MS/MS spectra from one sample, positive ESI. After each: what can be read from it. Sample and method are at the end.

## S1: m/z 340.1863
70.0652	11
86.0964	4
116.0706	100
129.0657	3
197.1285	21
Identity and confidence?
Tentatively CCC(C)C(NC(=O)C1CCC(=O)N1)C(=O)N1CCCC1C(=O)O or a related isomer (C16H25N3O5, [M+H]+). Observed at 591 s.
Chance of each structure for C16H25N3O5 [M+H]+: CCC(C)C(NC(=O)C1CCC(=O)N1)C(=O)N1CCCC1C(=O)O (0.60) | CC(C)CC(NC(=O)C1CCC(=O)N1)C(=O)N1CCCC1C(=O)O (0.11) | not listed (0.29)
Assigned peaks: 197.1285 C10H17N2O2+ | 116.0706 C5H10NO2+ | 86.0964 C5H12N+ | 70.0652 C4H8N+

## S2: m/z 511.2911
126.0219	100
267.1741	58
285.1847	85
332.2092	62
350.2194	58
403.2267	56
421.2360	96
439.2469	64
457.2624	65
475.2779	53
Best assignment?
Not annotated. Observed at 614 s.

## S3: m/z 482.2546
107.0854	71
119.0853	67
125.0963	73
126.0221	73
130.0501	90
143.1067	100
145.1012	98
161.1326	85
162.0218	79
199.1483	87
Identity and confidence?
Fragments with one fitting formula: 161.1326 C12H17+, 145.1012 C11H13+, 143.1067 C8H15O2+, 130.0501 C5H8NO3+, 125.0963 C8H13O+, 119.0853 C9H11+, 107.0854 C8H11+. Observed at 610 s.

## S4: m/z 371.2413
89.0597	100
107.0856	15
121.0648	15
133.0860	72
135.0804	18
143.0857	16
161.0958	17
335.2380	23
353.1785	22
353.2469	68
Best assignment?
Fragments with one fitting formula: 143.0857 C11H11+, 135.0804 C9H11O+, 133.0860 C6H13O3+, 121.0648 C8H9O+, 107.0856 C8H11+, 89.0597 C4H9O2+. Possible markers: 133.0860 (polyethylene glycol unit), 89.0597 (polyethylene glycol unit). Observed at 612 s.

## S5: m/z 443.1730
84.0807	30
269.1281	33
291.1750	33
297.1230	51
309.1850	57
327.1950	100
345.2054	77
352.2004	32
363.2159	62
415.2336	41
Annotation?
Mass differences fit SO3 to 363.2159. Fragments with one fitting formula: 84.0807 C5H10N+. Possible markers: 84.0807 (lysine or pipecolate immonium). Observed at 593 s.

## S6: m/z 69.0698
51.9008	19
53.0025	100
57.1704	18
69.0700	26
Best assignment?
Best ion formula, uncertain: C5H9+. This scan alone may not settle the call. Observed at 600 s.

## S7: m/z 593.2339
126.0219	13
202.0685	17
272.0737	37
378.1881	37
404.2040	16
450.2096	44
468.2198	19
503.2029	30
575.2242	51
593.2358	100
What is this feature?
Best ion formula, uncertain: C29H41N2O7S2+. This ion alone may not settle the call. Observed at 607 s.
Assigned peaks: 593.2358 C29H41N2O7S2+ precursor | 575.2242 C29H39N2O6S2+ (H2O lost) | 503.2029 C26H35N2O4S2+ (C3H6O3 lost) | 468.2198 C27H34NO4S+ | 450.2096 C27H32NO3S+ | 404.2040 C26H30NOS+ | 378.1881 C24H28NOS+ | 272.0737 C15H14NO2S+ | 202.0685 C12H12NS+ | 126.0219 C2H8NO3S+

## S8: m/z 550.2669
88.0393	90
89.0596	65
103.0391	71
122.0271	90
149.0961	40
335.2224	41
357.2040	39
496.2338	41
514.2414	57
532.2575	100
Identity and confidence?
Mass differences fit H2O to 532.2575. Fragments with one fitting formula: 149.0961 C10H13O+, 103.0391 C4H7O3+, 89.0596 C4H9O2+, 88.0393 C3H6NO2+. Possible markers: 89.0596 (polyethylene glycol unit). Observed at 595 s.

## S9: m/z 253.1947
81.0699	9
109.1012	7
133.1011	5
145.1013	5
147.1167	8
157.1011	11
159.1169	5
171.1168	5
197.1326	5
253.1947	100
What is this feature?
C19H25+; most likely C19H28O2 as [M+H-2H2O]+. No structure assigned. Observed at 606 s.
Chance of each structure for C19H28O2 [M+H-2H2O]+: CC12C=CCC1C1C(O)C=C3CC(O)CCC3(C)C1CC2 (in silico) (0.07) | CC12CCC(O)CC1=CC=C1C2CCC2(C)C(O)CCC12 (0.06) | CC12CCC=CC1=CC(O)C1C2CCC2(C)C(O)CCC12 (in silico) (0.03) | not listed (0.84)
Assigned peaks: 253.1947 C19H25+ precursor | 197.1326 C15H17+ (C4H8 lost) | 171.1168 C13H15+ (C6H10 lost) | 159.1169 C12H15+ (C7H10 lost) | 157.1011 C12H13+ (C7H12 lost) | 147.1167 C11H15+ | 145.1013 C11H13+ | 133.1011 C10H13+ | 109.1012 C8H13+ | 81.0699 C6H9+

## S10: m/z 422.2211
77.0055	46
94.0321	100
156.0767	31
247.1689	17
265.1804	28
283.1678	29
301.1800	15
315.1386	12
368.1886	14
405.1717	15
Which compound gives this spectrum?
Mass differences fit 3 H2O to 368.1886. Fragments with one fitting formula: 156.0767 C6H10N3O2+. Formula candidates: C20H32N5O3S+, score 0.12. Observed at 606 s.

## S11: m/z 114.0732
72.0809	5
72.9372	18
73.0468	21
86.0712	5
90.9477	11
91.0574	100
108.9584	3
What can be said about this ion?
Not annotated. Observed at 608 s.

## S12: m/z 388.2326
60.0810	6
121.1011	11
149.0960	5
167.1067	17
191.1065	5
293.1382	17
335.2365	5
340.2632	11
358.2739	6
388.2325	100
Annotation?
Best ion formula, uncertain: C19H34NO7+. Observed at 615 s.
Assigned peaks: 388.2325 C19H34NO7+ precursor | 293.1382 C16H21O5+ (C3H13NO2 lost) | 191.1065 C12H15O2+ | 167.1067 C10H15O2+ | 149.0960 C10H13O+ | 121.1011 C9H13+ | 60.0810 C3H10N+

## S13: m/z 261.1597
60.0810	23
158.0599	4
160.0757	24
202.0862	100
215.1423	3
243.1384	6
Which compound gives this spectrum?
[M]+ of C15H21N2O2; best candidate, uncertain: COC(=O)C(Cc1c[nH]c2ccccc12)[N+](C)(C)C. Class: Carboxylic acids and derivatives. Observed at 601 s.
Chance of each structure for C15H21N2O2 [M]+: COC(=O)C(Cc1c[nH]c2ccccc12)[N+](C)(C)C (0.70) | not listed (0.30)
Assigned peaks: 202.0862 C12H12NO2+ (C3H9N lost) | 160.0757 C10H10NO+ | 158.0599 C10H8NO+ | 60.0810 C3H10N+

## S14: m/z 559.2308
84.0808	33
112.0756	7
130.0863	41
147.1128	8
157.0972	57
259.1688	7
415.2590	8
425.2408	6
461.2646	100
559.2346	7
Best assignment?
Fragments with one fitting formula: 157.0972 C7H13N2O2+, 147.1128 C6H15N2O2+, 130.0863 C6H12NO2+, 112.0756 C6H10NO+, 84.0808 C5H10N+. Possible markers: 84.0808 (lysine or pipecolate immonium). Formula candidates: C25H39N2O10S+, score 0.23. Observed at 612 s.

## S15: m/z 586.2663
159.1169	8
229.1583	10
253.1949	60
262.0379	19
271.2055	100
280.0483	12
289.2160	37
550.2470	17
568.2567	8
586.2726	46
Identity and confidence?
Mass differences fit 2 H2O to 550.2470. Fragments with one fitting formula: 159.1169 C12H15+. Formula candidates: C28H44NO10S+, score 0.45. Observed at 592 s.

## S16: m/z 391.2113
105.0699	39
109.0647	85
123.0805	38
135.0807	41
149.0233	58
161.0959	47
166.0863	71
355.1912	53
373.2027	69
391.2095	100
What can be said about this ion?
C22H31O6+; most likely C22H30O6 as [M+H]+. No structure assigned. Observed at 598 s.
Assigned peaks: 391.2095 C22H31O6+ precursor | 355.1912 C22H27O4+ (2 H2O lost) | 161.0959 C11H13O+ | 149.0233 C8H5O3+ | 135.0807 C9H11O+ | 123.0805 C8H11O+ | 109.0647 C7H9O+ | 105.0699 C8H9+

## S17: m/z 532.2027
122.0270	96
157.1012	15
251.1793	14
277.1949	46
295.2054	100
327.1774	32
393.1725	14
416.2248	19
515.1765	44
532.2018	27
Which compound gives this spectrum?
Mass differences fit NH3 to 515.1765. Fragments with one fitting formula: 157.1012 C12H13+. Formula candidates: C27H35ClN3O4S+, score 0.16. Observed at 599 s.

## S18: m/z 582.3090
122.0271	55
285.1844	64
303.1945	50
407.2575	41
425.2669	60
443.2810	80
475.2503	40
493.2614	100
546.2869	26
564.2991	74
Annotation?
Mass differences fit H2O to 564.2991, 2 H2O to 546.2869. Observed at 615 s.

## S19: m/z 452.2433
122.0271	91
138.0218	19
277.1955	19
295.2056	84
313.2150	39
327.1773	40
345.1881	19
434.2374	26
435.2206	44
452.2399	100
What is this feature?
Unknown. Observed at 600 s.

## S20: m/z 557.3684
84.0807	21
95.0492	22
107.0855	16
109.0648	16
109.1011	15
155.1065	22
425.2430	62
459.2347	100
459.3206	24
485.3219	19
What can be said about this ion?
Fragments with one fitting formula: 155.1065 C9H15O2+, 109.1011 C8H13+, 109.0648 C7H9O+, 107.0855 C8H11+, 95.0492 C6H7O+, 84.0807 C5H10N+. Possible markers: 84.0807 (lysine or pipecolate immonium). Observed at 602 s.

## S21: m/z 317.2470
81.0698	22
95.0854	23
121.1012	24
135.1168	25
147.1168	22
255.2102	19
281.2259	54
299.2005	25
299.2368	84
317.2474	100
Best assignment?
Tentatively pregnenolone, CC(=O)C1CCC2C3CC=C4CC(O)CCC4(C)C3CCC12C or a related isomer (C21H32O2, [M+H]+). Class: Steroids and steroid derivatives. Observed at 591 s.
Chance of each structure for C21H32O2 [M+H]+: pregnenolone, CC(=O)C1CCC2C3CC=C4CC(O)CCC4(C)C3CCC12C (0.25) | CC(=O)C1CCC2C3CC=C4CCCC(O)C4(C)C3CCC12C (0.05) | not listed (0.70)
Assigned peaks: 317.2474 C21H33O2+ precursor | 299.2368 C21H31O+ (H2O lost) | 281.2259 C21H29+ (2 H2O lost) | 255.2102 C19H27+ (C2H6O2 lost) | 147.1168 C11H15+ | 135.1168 C10H15+ | 121.1012 C9H13+ | 95.0854 C7H11+ | 81.0698 C6H9+

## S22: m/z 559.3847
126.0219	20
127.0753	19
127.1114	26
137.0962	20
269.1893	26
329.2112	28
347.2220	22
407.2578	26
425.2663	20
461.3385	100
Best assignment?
Fragments with one fitting formula: 137.0962 C9H13O+, 127.1114 C8H15O+, 127.0753 C7H11O2+. Formula candidates: C31H51N4O5+, score 0.10. Observed at 595 s.

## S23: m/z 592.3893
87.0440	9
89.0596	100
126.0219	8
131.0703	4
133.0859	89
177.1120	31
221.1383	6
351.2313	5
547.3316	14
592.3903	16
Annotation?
C26H58NO13+; most likely C26H54O13 as [M+NH4]+. No structure assigned. Class: Organooxygen compounds. Observed at 593 s.
Chance of each structure for C26H54O13 [M+NH4]+: CCOCCOCCOCCOCCOCCOCCOCCOCCOCCOCCOCCOCCO (0.43) | OCCOCCOCCOCCOCCOCCCCOCCOCCOCCOCCOCCOCCO (0.05) | not listed (0.52)
Assigned peaks: 592.3903 C26H58NO13+ precursor | 547.3316 C24H51O13+ (C2H7N lost) | 221.1383 C10H21O5+ | 177.1120 C8H17O4+ | 133.0859 C6H13O3+ | 131.0703 C6H11O3+ | 89.0596 C4H9O2+ | 87.0440 C4H7O2+

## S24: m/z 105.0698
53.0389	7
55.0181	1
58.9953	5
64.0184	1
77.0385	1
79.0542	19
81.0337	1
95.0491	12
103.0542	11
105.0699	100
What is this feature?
The ion is C8H9+. Observed at 614 s.

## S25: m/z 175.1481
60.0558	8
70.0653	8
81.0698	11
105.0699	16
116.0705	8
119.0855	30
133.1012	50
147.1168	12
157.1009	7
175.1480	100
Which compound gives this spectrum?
Mass differences fit C2H4 to 147.1168, C3H6 to 133.1012, C4H8 to 119.0855. Fragments with one fitting formula: 147.1168 C11H15+, 133.1012 C10H13+, 119.0855 C9H11+, 105.0699 C8H9+, 81.0698 C6H9+. Observed at 609 s.

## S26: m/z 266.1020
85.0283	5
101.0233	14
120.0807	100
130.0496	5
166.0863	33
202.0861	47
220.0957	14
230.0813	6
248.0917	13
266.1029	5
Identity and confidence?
Likely N-succinyl-phenylalanine, O=C(O)CCC(=O)NC(Cc1ccccc1)C(=O)O (C13H15NO5, [M+H]+). Observed at 617 s.
Chance of each structure for C13H15NO5 [M+H]+: N-succinyl-phenylalanine, O=C(O)CCC(=O)NC(Cc1ccccc1)C(=O)O (0.73) | not listed (0.27)
Assigned peaks: 266.1029 C13H16NO5+ precursor | 248.0917 C13H14NO4+ (H2O lost) | 230.0813 C13H12NO3+ (2 H2O lost) | 202.0861 C12H12NO2+ (CH2O2 + H2O lost) | 166.0863 C9H12NO2+ (piece *NC(Cc1ccccc1)C(=O)O) | 130.0496 C5H8NO3+ | 120.0807 C8H10N+ phenylalanine immonium | 101.0233 C4H5O3+ (piece *C(=O)CCC(=O)O) | 85.0283 C4H5O2+

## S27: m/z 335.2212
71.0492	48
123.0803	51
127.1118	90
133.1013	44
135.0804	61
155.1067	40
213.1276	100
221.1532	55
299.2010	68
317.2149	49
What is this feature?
The ion is C20H31O4+. Observed at 611 s.
Assigned peaks: 299.2010 C20H27O2+ (2 H2O lost) | 221.1532 C14H21O2+ | 155.1067 C9H15O2+ | 135.0804 C9H11O+ | 133.1013 C10H13+ | 127.1118 C8H15O+ | 123.0803 C8H11O+ | 71.0492 C4H7O+

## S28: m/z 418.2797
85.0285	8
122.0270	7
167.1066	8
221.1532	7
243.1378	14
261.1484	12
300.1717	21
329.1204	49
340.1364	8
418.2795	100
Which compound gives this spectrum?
Fragments with one fitting formula: 85.0285 C4H5O2+. Observed at 595 s.

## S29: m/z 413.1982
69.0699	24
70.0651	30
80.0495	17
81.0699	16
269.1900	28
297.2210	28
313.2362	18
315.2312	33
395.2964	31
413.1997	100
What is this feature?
Fragments with one fitting formula: 81.0699 C6H9+, 80.0495 C5H6N+, 70.0651 C4H8N+, 69.0699 C5H9+. Possible markers: 70.0651 (proline immonium). Observed at 613 s.

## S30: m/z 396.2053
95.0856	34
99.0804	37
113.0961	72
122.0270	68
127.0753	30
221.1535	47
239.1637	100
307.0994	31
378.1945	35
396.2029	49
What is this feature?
Best ion formula, uncertain: C17H34NO7S+. This ion alone may not settle the call. Observed at 612 s.
Assigned peaks: 396.2029 C17H34NO7S+ precursor | 378.1945 C17H32NO6S+ (H2O lost) | 239.1637 C14H23O3+ | 221.1535 C14H21O2+ | 127.0753 C7H11O2+ | 122.0270 C3H8NO2S+ | 113.0961 C7H13O+ | 99.0804 C6H11O+ | 95.0856 C7H11+

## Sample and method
Species: Homo sapiens
Material: meconium
Method: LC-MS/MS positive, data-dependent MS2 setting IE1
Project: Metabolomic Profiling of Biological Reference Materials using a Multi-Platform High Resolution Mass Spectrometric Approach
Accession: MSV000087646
